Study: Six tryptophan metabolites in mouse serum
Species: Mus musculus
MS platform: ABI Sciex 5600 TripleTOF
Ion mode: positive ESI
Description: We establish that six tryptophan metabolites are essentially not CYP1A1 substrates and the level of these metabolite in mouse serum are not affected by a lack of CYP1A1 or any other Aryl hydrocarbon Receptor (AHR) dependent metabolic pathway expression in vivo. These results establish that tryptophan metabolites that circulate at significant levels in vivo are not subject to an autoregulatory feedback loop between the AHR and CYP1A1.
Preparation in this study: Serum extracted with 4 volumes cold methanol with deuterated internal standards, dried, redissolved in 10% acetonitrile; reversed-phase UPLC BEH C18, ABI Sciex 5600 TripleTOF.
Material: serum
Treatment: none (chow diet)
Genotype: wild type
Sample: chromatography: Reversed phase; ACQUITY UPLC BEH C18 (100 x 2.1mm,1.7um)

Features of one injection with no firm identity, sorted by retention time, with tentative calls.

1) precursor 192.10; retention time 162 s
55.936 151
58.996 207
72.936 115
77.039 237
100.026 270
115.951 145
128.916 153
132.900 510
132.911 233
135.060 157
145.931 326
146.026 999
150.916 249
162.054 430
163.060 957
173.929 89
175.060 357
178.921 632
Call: Likely inorganic or metal-containing ion. This scan alone may not settle the call. Estimated probability 0.78. The spectrum may be mixed.

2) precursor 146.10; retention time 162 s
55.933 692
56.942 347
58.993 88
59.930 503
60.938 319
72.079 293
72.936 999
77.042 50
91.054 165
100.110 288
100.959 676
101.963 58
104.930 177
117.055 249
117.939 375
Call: Likely inorganic or metal-containing ion. Estimated probability 0.80.

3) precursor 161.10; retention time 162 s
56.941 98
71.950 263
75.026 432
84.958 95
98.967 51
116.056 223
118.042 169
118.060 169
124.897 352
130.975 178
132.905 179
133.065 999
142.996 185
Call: Likely inorganic or metal-containing ion. This scan alone may not settle the call. Estimated probability 0.78.

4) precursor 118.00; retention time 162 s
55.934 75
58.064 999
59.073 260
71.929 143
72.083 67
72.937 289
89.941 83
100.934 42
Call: Likely inorganic or metal-containing ion. This scan alone may not settle the call. Estimated probability 0.78.

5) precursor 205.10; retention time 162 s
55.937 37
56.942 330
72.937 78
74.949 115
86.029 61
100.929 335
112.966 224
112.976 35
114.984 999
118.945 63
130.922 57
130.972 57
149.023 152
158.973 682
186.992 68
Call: Likely inorganic or metal-containing ion. Estimated probability 0.80.

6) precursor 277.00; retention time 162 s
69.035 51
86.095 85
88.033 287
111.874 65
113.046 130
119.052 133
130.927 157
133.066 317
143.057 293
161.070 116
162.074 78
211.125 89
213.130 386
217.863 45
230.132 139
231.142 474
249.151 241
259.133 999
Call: Likely inorganic or metal-containing ion. This scan alone may not settle the call. Estimated probability 0.78.

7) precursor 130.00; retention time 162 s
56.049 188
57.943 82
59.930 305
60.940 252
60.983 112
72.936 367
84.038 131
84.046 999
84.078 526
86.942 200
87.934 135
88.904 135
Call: Likely inorganic or metal-containing ion. This scan alone may not settle the call. Estimated probability 0.78.

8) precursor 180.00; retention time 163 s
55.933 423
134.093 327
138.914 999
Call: Likely inorganic or metal-containing ion. This scan alone may not settle the call. Estimated probability 0.78.

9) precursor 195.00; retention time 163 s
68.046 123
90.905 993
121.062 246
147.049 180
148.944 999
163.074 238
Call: Likely inorganic or metal-containing ion. This scan alone may not settle the call. Estimated probability 0.78. The spectrum may be mixed.

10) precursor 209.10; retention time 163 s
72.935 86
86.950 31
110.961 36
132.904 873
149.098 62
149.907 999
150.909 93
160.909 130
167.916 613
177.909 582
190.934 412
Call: Likely inorganic or metal-containing ion. Estimated probability 0.80. The spectrum may be mixed.

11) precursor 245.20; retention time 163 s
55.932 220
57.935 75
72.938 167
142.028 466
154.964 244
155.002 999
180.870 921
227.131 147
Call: Likely inorganic or metal-containing ion. This scan alone may not settle the call. Estimated probability 0.78.

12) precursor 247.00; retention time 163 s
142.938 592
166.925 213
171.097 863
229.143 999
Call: Likely inorganic or metal-containing ion. This scan alone may not settle the call. Estimated probability 0.78.

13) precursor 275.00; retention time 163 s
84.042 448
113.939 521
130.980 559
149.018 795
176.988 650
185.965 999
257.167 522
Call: Likely inorganic or metal-containing ion. This scan alone may not settle the call. Estimated probability 0.78.

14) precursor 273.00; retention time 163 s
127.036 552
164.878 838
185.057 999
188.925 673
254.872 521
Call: Likely inorganic or metal-containing ion. This scan alone may not settle the call. Estimated probability 0.78.

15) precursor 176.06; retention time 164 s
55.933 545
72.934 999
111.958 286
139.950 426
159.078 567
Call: Likely inorganic or metal-containing ion. This scan alone may not settle the call. Estimated probability 0.78.

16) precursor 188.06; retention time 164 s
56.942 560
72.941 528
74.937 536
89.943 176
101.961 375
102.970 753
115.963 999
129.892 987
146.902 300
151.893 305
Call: Likely inorganic or metal-containing ion. This scan alone may not settle the call. Estimated probability 0.78.

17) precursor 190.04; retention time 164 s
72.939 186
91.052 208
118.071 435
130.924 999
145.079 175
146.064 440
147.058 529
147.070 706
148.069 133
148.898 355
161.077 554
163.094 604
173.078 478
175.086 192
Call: Likely inorganic or metal-containing ion. This scan alone may not settle the call. Estimated probability 0.78.

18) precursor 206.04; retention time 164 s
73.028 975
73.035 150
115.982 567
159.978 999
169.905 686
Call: Likely inorganic or metal-containing ion. This scan alone may not settle the call. Estimated probability 0.78.

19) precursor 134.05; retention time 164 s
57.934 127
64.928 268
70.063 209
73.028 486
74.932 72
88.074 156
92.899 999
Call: Likely inorganic or metal-containing ion. This scan alone may not settle the call. Estimated probability 0.78.

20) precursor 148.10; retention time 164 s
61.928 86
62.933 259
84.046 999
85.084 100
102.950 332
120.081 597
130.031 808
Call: Likely inorganic or metal-containing ion. This scan alone may not settle the call. Estimated probability 0.78.

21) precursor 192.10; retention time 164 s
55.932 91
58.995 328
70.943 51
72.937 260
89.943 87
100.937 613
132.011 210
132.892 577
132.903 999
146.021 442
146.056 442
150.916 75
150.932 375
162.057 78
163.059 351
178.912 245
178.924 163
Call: Likely inorganic or metal-containing ion. This scan alone may not settle the call. Estimated probability 0.78.

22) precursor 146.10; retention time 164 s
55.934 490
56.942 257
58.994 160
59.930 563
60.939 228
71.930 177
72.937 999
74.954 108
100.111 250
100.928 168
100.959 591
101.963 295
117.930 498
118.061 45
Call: Likely inorganic or metal-containing ion. Estimated probability 0.80.

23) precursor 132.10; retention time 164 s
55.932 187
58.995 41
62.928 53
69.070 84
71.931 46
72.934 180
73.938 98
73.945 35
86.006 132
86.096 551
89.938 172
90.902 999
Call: No annotation. The spectrum may be mixed.

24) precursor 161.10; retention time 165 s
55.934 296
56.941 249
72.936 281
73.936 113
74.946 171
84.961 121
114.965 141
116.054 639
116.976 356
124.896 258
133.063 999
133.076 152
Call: Likely inorganic or metal-containing ion. This scan alone may not settle the call. Estimated probability 0.78.

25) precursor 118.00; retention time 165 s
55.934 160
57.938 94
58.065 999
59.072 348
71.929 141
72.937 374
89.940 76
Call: Likely inorganic or metal-containing ion. Estimated probability 0.80.
